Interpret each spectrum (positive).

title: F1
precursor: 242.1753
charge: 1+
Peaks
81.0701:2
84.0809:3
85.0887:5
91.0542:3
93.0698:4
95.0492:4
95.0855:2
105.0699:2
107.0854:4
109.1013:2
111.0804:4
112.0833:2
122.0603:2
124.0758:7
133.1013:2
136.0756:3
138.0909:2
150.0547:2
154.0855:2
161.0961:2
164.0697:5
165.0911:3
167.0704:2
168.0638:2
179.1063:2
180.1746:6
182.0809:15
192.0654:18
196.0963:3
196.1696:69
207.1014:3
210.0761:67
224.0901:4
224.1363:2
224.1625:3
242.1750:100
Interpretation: Losses from the precursor: CH2O2 to 196.1696. Likely formula C13H23NO3 ([M+H]+, ion C13H24NO3+). Retention 231 s.

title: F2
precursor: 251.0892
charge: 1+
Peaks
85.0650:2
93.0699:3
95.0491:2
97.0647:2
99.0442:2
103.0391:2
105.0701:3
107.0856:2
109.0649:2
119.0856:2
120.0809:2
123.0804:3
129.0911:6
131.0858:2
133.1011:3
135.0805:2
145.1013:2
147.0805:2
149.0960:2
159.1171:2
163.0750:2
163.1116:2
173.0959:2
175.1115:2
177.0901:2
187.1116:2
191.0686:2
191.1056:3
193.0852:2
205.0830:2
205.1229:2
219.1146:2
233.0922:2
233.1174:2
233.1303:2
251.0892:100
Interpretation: Losses from the precursor: CH2O2 to 205.0830, C2H4O2 to 191.0686. Low-mass fragments fit 129.0911 C7H13O2+, 105.0701 C8H9+, 93.0699 C7H9+. Formula: undetermined. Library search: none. Retention 231 s.

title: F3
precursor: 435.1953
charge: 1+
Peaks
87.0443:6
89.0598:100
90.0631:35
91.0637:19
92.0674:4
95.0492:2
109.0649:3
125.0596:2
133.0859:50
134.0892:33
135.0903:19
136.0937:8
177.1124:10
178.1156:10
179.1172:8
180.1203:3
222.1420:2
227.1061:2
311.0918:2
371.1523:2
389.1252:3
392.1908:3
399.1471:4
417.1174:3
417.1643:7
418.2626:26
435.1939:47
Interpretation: Low-mass fragments fit 133.0859 C6H13O3+, 89.0598 C4H9O2+, 87.0443 C4H7O2+. Formula: undetermined. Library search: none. Retention 232 s.

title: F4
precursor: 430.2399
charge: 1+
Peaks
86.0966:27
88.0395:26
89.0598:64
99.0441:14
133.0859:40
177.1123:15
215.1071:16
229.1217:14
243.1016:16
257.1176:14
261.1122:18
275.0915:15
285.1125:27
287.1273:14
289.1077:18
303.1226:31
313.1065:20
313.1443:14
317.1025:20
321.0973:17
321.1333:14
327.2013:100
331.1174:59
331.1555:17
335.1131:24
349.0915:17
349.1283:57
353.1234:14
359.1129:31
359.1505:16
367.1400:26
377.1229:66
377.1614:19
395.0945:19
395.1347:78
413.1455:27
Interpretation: Low-mass fragments fit 133.0859 C6H13O3+, 89.0598 C4H9O2+, 86.0966 C5H12N+. Formula: undetermined. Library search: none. Retention 232 s.

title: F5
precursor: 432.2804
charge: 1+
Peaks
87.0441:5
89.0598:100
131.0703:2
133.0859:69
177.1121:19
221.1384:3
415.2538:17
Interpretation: Losses from the precursor: NH3 to 415.2538. [M+NH4]+ of C18H38O10, probably Nonaethylene glycol, OCCOCCOCCOCCOCCOCCOCCOCCOCCO. Likely class: Organooxygen compounds. Retention 233 s.
Ranked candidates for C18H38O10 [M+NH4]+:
- Nonaethylene glycol, OCCOCCOCCOCCOCCOCCOCCOCCOCCO, p=0.88
- none of these, p=0.12

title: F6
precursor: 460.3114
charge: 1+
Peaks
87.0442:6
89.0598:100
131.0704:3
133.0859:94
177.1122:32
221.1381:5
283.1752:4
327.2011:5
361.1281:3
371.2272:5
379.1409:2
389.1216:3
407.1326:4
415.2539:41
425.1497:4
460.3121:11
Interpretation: Losses from the precursor: C2H7N to 415.2539. Likely formula C20H42O10 ([M+NH4]+, ion C20H46NO10+). Likely class: Organooxygen compounds. Retention 234 s.
Ranked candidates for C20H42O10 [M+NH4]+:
- PEG-10EO, CCOCCOCCOCCOCCOCCOCCOCCOCCOCCO, p=0.54
- none of these, p=0.46

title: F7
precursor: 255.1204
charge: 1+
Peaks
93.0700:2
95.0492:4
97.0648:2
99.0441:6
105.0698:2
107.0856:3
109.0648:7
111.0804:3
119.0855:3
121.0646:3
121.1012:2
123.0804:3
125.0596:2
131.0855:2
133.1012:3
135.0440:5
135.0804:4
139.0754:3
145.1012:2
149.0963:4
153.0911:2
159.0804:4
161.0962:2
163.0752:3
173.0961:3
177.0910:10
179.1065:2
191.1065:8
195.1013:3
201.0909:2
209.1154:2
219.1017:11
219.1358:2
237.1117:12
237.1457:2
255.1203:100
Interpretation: Losses from the precursor: CH2O2 to 209.1154. Best ion formula, uncertain: C11H20NaO5+. Another ion of the same compound would help confirm this. Retention 234 s.

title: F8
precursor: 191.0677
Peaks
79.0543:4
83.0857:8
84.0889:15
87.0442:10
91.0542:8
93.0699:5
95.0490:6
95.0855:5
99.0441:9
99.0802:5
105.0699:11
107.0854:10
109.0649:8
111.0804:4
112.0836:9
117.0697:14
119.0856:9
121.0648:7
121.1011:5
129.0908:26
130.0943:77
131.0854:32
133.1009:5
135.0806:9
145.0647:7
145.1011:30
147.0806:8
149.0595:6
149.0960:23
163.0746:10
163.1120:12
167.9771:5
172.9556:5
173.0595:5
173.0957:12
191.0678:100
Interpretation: Best ion formula, uncertain: C9H12NaO3+. Another ion of the same compound would help confirm this. Retention 235 s.

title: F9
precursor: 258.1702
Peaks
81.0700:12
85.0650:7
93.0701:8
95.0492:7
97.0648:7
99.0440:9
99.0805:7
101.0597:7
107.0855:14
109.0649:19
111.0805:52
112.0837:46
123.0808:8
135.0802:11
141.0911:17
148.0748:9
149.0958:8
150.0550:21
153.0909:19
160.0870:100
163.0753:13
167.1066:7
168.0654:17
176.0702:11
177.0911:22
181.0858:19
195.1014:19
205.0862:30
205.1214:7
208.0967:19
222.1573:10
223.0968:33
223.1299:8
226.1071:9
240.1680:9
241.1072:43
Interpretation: Best ion formula, uncertain: C13H24NO4+. Retention 238 s.

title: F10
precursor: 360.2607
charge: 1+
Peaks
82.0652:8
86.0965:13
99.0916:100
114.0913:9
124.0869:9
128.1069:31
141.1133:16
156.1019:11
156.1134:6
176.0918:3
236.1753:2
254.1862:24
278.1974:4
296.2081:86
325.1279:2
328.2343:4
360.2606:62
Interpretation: Low-mass fragments fit 141.1133 C6H13N4+, 128.1069 C7H14NO+, 99.0916 C5H11N2+. Formula candidates: C16H34N5O4+, score 0.38. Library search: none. Retention 240 s.

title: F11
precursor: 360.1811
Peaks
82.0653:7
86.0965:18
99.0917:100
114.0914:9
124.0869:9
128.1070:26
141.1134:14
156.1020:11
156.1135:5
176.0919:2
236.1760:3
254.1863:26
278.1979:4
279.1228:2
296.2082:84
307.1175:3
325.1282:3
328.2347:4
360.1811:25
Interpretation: Low-mass fragments fit 128.1070 C7H14NO+, 99.0917 C5H11N2+, 86.0965 C5H12N+. Formula: undetermined. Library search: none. Retention 241 s.

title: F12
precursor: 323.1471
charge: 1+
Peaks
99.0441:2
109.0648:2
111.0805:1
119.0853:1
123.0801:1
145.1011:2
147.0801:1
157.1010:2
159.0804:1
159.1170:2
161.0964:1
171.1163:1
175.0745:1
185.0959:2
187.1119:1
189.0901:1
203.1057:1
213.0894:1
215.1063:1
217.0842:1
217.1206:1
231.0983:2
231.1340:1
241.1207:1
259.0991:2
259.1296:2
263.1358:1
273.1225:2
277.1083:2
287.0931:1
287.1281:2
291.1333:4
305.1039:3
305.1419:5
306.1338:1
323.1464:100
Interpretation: Losses from the precursor: CH2O2 + H2O to 259.1296. Best ion formula, uncertain: C15H24NaO6+. Another ion of the same compound would help confirm this. Retention 242 s.

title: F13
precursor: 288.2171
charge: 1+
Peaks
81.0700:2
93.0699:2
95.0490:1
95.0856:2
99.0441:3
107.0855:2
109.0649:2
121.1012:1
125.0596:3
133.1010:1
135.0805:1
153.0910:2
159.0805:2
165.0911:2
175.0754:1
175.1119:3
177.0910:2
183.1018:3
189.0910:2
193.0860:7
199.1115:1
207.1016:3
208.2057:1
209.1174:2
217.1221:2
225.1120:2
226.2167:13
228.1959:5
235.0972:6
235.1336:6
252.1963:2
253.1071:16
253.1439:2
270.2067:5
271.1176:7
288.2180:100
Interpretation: Losses from the precursor: H2O to 270.2067, 2 H2O to 252.1963, C2H4O2 to 228.1959. Low-mass fragments fit 99.0441 C5H7O2+, 95.0856 C7H11+, 81.0700 C6H9+. Formula: undetermined. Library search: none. Retention 243 s.

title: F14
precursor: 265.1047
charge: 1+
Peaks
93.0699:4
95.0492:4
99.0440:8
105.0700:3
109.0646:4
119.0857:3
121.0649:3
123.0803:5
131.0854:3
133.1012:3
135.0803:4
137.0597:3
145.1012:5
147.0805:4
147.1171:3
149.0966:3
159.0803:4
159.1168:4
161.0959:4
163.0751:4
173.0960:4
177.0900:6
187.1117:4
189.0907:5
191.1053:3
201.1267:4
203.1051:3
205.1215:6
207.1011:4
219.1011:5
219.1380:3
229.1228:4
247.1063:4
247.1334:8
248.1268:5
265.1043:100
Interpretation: Likely formula C12H18O5 ([M+Na]+, ion C12H18NaO5+). Retention 245 s.

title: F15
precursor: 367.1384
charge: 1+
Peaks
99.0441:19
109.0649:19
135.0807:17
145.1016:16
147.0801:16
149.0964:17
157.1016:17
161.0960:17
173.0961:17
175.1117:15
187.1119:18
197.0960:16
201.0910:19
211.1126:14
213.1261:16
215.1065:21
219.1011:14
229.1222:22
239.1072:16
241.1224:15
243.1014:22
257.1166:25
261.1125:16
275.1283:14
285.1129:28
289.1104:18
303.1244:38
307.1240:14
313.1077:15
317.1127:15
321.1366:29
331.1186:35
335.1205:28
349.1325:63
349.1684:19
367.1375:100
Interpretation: Likely formula C18H22O8 ([M+H]+, ion C18H23O8+). Retention 246 s.

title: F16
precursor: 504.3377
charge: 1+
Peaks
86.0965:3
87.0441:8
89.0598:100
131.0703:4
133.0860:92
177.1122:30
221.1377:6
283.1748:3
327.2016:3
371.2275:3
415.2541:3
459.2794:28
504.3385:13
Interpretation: Losses from the precursor: C2H7N to 459.2794. Tentatively CCOCCOCCOCCOCCOCCOCCOCCOCCOCCOCCO (C22H46O11, [M+NH4]+). Likely class: Organooxygen compounds. Retention 247 s.
Ranked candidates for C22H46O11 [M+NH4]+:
- CCOCCOCCOCCOCCOCCOCCOCCOCCOCCOCCO, p=0.52
- OCCOCCOCCOCCOCCCCOCCOCCOCCOCCOCCO, p=0.03
- none of these, p=0.45

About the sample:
Source given for the study: environmental samples
Acquired on: Q Exactive
Preparation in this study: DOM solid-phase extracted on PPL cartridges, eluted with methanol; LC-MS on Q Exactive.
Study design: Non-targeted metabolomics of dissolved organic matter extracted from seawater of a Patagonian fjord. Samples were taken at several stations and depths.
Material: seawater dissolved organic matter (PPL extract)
Extract: PPL solid-phase extraction, methanol
Setting: water depth 12 m
Title: DOM - Patagonia Fjord
